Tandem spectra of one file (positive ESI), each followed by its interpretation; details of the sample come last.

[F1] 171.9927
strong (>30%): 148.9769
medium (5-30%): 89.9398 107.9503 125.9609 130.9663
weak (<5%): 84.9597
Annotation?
Reads as inorganic or metal-containing ion. Estimated probability 0.80. Observed at 892 s.

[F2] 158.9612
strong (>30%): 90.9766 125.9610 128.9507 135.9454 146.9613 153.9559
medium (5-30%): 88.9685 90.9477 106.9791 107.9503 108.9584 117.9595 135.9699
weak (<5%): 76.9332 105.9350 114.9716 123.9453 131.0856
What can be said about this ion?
Reads as inorganic or metal-containing ion. Estimated probability 0.80. Observed at 896 s.

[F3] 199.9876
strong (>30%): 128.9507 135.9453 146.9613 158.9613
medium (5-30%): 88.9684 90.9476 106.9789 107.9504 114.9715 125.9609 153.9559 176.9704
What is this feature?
Reads as inorganic or metal-containing ion. Estimated probability 0.80. Observed at 900 s.

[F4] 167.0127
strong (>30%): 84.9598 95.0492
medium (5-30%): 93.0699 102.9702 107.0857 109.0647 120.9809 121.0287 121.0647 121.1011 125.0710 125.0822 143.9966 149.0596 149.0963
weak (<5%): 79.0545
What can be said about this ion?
Reads as inorganic or metal-containing ion. This scan alone may not settle the call. Estimated probability 0.78. Observed at 900 s.

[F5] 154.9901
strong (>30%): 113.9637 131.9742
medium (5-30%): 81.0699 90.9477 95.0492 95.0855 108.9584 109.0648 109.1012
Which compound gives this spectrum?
Probably not a sample metabolite as such: iron adduct ion, FeC4H7N2O+. Estimated probability 0.92. Observed at 900 s.

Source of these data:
Source given for the study: environmental samples
Acquired on: Q Exactive
Extract: solid phase extraction (PPL), methanol
Method: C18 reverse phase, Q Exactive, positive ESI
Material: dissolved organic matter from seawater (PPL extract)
Data set: Lab ETNP 2017 and 2018
Tags: DOM, marine metabolomes
